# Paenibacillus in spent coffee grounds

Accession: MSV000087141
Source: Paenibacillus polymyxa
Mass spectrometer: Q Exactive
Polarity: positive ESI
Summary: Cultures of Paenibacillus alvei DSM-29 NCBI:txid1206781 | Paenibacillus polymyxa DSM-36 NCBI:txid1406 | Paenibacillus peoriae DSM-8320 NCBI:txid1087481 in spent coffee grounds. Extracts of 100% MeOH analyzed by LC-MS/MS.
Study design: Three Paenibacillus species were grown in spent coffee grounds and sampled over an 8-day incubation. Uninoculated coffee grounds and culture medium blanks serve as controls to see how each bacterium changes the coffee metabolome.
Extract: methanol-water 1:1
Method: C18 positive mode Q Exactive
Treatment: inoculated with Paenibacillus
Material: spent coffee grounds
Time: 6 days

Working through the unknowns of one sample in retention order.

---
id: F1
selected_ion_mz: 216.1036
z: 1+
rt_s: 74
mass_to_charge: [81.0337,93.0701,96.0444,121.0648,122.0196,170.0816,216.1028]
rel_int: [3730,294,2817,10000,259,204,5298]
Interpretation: C13H14NO2+; most likely C13H13NO2 as [M+H]+. No structure assigned.
Peaks: 216.1028 = C13H14NO2+ (precursor) | 121.0648 = C8H9O+ loss of C5H5NO | 96.0444 = C5H6NO+ | 81.0337 = C5H5O+

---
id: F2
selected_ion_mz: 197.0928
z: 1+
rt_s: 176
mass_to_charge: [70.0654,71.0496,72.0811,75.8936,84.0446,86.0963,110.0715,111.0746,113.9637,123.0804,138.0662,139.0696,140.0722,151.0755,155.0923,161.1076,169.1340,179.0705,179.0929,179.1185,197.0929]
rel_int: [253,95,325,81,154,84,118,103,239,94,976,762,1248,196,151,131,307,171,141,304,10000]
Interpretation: Low-mass fragments fit 151.0755 C9H11O2+, 123.0804 C8H11O+, 86.0963 C5H12N+, 84.0446 C4H6NO+, 72.0811 C4H10N+, 71.0496 C4H7O+, 70.0654 C4H8N+. Often a marker: 70.0654 (proline immonium); isomers are possible.

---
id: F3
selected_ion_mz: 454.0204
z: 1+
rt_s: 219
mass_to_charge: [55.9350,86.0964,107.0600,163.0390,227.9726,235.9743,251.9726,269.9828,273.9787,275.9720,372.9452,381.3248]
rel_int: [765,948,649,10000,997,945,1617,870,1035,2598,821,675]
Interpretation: Low-mass fragments fit 107.0600 C6H7N2+, 86.0964 C5H12N+.

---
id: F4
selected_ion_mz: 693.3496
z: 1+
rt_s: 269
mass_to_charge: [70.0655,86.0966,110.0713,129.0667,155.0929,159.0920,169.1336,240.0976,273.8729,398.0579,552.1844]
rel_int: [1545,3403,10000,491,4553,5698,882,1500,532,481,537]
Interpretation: Tentative composition C33H45N10O7+.
Peaks: 398.0579 = C14H8N9O6+ | 240.0976 = C10H14N3O4+ | 169.1336 = C9H17N2O+ | 159.0920 = C10H11N2+ | 155.0929 = C6H11N4O+ | 129.0667 = C5H9N2O2+ | 110.0713 = C5H8N3+ | 86.0966 = C5H12N+ | 70.0655 = C4H8N+

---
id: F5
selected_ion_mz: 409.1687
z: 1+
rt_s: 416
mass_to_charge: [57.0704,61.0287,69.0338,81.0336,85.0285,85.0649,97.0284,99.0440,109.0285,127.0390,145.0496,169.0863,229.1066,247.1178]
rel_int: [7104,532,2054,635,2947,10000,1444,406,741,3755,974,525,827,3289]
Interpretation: Tentative formulas, best first: C21H29O6S+, score 0.22. Low-mass fragments fit 169.0863 C9H13O3+, 145.0496 C6H9O4+, 127.0390 C6H7O3+, 109.0285 C6H5O2+, 97.0284 C5H5O2+, 85.0649 C5H9O+, 85.0285 C4H5O2+, 81.0336 C5H5O+, 69.0338 C4H5O+, 61.0287 C2H5O2+, 57.0704 C4H9+.

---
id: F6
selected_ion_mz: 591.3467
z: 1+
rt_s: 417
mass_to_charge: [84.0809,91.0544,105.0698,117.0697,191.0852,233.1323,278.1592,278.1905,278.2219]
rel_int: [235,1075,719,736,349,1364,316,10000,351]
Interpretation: Tentative formulas, best first: C32H51N2O6S+, score 0.34. Low-mass fragments fit 117.0697 C9H9+, 105.0698 C8H9+, 91.0544 C7H7+.

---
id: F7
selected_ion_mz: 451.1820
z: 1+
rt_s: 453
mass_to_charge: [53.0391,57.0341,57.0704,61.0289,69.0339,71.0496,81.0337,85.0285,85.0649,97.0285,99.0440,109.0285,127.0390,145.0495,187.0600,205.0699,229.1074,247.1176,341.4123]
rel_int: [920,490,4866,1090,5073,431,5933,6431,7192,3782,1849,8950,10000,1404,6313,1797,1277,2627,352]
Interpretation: Tentative formulas, best first: C20H27N4O8+, score 0.50; C19H31O12+, score 0.50. Top candidate: [M+H]+ of C20H26N4O8. Assuming C20H27N4O8+: fragments: 247.1176 C11H19O6+, 229.1074 C11H17O5+, 205.0699 C8H13O6+, 187.0600 C8H11O5+, 145.0495 C6H9O4+, 127.0390 C6H7O3+, 109.0285 C6H5O2+, 99.0440 C5H7O2+, 97.0285 C5H5O2+, 85.0649 C5H9O+, 85.0285 C4H5O2+, 81.0337 C5H5O+, 71.0496 C4H7O+, 69.0339 C4H5O+, 61.0289 C2H5O2+, 57.0704 C4H9+, 57.0341 C3H5O+, 53.0391 C4H5+.

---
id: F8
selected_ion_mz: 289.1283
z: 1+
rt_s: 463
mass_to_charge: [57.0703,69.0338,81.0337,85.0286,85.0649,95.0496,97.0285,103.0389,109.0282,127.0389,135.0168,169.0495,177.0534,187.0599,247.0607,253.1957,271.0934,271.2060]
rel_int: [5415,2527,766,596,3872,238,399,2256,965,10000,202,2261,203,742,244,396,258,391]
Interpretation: Tentative composition C13H21O7+.
Candidates for C13H22O8 [M+H-H2O]+, with the chance of each: CC(=O)OCC1OC(OC(=O)CC(C)C)C(O)C(O)C1O (in silico), p=12% | something else, p=88%
Peaks: 187.0599 = C8H11O5+ | 169.0495 = C8H9O4+ | 127.0389 = C6H7O3+ | 109.0282 = C6H5O2+ | 103.0389 = C4H7O3+ | 85.0649 = C5H9O+ | 85.0286 = C4H5O2+ | 81.0337 = C5H5O+ | 69.0338 = C4H5O+ | 57.0703 = C4H9+

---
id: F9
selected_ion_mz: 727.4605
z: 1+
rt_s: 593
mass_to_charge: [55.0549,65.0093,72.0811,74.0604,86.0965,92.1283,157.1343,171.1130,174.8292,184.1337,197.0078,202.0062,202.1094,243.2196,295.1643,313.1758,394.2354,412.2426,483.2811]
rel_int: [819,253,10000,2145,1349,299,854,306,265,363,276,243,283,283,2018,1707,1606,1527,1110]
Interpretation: Low-mass fragments fit 86.0965 C5H12N+, 74.0604 C3H8NO+, 72.0811 C4H10N+.

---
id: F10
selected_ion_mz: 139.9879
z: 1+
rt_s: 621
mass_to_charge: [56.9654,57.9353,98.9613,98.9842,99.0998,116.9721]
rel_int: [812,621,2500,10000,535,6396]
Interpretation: Reads as inorganic or metal-containing ion.

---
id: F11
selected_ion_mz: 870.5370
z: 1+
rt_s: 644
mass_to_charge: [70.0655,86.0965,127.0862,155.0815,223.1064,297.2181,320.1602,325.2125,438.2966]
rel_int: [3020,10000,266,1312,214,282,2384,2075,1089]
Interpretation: Tentative composition C45H72N7O10+.
Peaks: 320.1602 = C16H22N3O4+ | 155.0815 = C7H11N2O2+ | 86.0965 = C5H12N+ | 70.0655 = C4H8N+

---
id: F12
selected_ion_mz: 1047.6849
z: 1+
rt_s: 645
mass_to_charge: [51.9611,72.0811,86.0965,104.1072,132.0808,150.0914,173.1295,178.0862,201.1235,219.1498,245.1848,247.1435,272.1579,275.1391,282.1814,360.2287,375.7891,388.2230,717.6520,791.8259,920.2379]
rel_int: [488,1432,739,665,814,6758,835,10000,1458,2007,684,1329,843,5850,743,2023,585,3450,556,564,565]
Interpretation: Low-mass fragments fit 150.0914 C9H12NO+, 132.0808 C9H10N+, 104.1072 C5H14NO+, 86.0965 C5H12N+, 72.0811 C4H10N+.

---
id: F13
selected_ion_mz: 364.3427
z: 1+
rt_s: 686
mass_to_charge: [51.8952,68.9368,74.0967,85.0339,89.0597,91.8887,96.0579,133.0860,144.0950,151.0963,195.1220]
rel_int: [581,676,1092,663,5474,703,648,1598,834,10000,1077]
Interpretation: C20H46NO4+; most likely C20H42O4 as [M+NH4]+. No structure assigned.
Candidates for C20H42O4 [M+NH4]+, with the chance of each: 2-[2-(2-tetradecoxyethoxy)ethoxy]ethanol, CCCCCCCCCCCCCCOCCOCCOCCO, p=51% | 2-[2-(2-tetradecan-2-yloxyethoxy)ethoxy]ethanol, CCCCCCCCCCCCC(C)OCCOCCOCCO, p=5% | something else, p=44%
Peaks: 151.0963 = C6H15O4+

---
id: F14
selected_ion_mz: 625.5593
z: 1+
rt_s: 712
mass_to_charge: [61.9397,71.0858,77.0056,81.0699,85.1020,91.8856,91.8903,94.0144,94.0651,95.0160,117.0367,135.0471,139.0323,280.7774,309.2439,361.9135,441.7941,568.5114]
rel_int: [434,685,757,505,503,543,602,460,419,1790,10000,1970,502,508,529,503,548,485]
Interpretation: Low-mass fragments fit 81.0699 C6H9+, 71.0858 C5H11+.

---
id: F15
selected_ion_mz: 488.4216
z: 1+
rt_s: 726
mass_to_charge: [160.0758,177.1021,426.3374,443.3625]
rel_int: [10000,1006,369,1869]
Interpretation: Likely N-arachinoyl-5-hydroxytryptamide, CCCCCCCCCCCCCCCCCCCC(=O)NCCc1c[nH]c2ccc(O)cc12 or a close isomer (C30H50N2O2, [M+NH4]+). Likely class: Indoles and derivatives.
Candidates for C30H50N2O2 [M+NH4]+, with the chance of each: N-arachinoyl-5-hydroxytryptamide, CCCCCCCCCCCCCCCCCCCC(=O)NCCc1c[nH]c2ccc(O)cc12, p=84% | something else, p=16%
Peaks: 443.3625 = C28H47N2O2+ loss of C2H7N | 177.1021 = C10H13N2O+ | 160.0758 = C10H10NO+

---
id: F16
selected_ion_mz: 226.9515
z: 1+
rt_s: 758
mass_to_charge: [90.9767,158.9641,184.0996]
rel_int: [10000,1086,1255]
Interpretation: Reads as inorganic or metal-containing ion.

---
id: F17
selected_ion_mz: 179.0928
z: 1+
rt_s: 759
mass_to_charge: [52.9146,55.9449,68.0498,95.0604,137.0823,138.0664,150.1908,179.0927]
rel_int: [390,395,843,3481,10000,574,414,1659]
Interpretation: C8H11N4O+; most likely C8H10N4O as [M+H]+. No structure assigned.
Peaks: 179.0927 = C8H11N4O+ (precursor) | 138.0664 = C6H8N3O+ loss of C2H3N | 137.0823 = C6H9N4+ loss of C2H2O | 95.0604 = C5H7N2+ loss of C3H4N2O | 68.0498 = C4H6N+

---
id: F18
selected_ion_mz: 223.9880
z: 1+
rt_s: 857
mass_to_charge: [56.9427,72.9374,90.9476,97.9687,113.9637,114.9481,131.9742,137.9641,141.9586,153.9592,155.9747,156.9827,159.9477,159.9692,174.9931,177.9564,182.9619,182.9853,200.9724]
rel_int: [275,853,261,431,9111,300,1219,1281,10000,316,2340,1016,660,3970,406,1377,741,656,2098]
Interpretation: Reads as inorganic or metal-containing ion.
